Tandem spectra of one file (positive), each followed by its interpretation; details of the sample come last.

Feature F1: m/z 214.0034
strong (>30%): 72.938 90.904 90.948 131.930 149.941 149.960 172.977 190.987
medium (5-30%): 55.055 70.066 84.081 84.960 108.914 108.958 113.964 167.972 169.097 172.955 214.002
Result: Reads as inorganic or metal-containing ion. RT = 6.5 min

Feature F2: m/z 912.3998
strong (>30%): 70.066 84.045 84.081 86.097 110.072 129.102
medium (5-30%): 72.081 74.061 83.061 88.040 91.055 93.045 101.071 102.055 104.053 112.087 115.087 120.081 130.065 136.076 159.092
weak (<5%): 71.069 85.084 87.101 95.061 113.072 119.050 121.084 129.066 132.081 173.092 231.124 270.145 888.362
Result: Small ions: 159.092 C10H11N2+, 120.081 C8H10N+, 102.055 C4H8NO2+, 86.097 C5H12N+, 84.081 C5H10N+, 84.045 C4H6NO+, 72.081 C4H10N+, 70.066 C4H8N+. Often a marker: 120.081 (phenylalanine immonium), 86.097 (leucine or isoleucine immonium), 84.081 (lysine or pipecolate immonium); isomers are possible. Formula: undetermined. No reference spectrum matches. RT = 6.1 min

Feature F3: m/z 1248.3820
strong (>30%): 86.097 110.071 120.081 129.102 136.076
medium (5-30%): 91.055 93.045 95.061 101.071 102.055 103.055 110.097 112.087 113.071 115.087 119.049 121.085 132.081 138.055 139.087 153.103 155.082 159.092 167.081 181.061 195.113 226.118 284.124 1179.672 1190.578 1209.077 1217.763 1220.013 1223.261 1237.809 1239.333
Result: Small ions: 120.081 C8H10N+, 115.087 C5H11N2O+, 103.055 C8H7+, 102.055 C4H8NO2+, 101.071 C4H9N2O+, 93.045 C5H5N2+, 91.055 C7H7+, 86.097 C5H12N+. Often a marker: 120.081 (phenylalanine immonium), 91.055 (benzyl or tropylium), 86.097 (leucine or isoleucine immonium); isomers are possible. Formula: undetermined. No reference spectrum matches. RT = 6.1 min

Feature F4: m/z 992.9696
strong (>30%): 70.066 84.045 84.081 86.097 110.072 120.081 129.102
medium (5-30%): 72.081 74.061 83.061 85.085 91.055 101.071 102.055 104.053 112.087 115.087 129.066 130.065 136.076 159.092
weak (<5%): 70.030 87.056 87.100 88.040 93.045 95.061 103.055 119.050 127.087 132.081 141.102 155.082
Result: Small ions: 159.092 C10H11N2+, 120.081 C8H10N+, 86.097 C5H12N+, 84.081 C5H10N+, 84.045 C4H6NO+, 83.061 C4H7N2+, 72.081 C4H10N+, 70.066 C4H8N+. Often a marker: 120.081 (phenylalanine immonium), 86.097 (leucine or isoleucine immonium), 84.081 (lysine or pipecolate immonium); isomers are possible. Formula: undetermined. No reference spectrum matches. RT = 6.1 min

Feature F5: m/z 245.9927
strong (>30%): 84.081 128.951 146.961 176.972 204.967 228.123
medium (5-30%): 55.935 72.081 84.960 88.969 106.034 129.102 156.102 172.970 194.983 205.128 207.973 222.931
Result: Reads as inorganic or metal-containing ion. RT = 6.2 min

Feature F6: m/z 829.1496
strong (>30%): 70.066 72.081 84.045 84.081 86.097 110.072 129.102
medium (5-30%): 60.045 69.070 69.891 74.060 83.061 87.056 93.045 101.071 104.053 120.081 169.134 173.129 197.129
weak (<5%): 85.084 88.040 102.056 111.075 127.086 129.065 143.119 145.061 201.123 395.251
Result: Small ions: 86.097 C5H12N+, 84.081 C5H10N+, 84.045 C4H6NO+, 83.061 C4H7N2+, 74.060 C3H8NO+, 72.081 C4H10N+, 70.066 C4H8N+, 60.045 C2H6NO+. Often a marker: 86.097 (leucine or isoleucine immonium), 84.081 (lysine or pipecolate immonium), 84.045 (glutamate or glutamine fragment); isomers are possible. Formula: undetermined. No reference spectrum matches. RT = 6.2 min

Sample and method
Organism: Golden Syrian hamster
MS platform: Q Exactive Plus
Health: uninfected
Method: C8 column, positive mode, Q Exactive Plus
Treatment: antibiotics
Material: liver
Project: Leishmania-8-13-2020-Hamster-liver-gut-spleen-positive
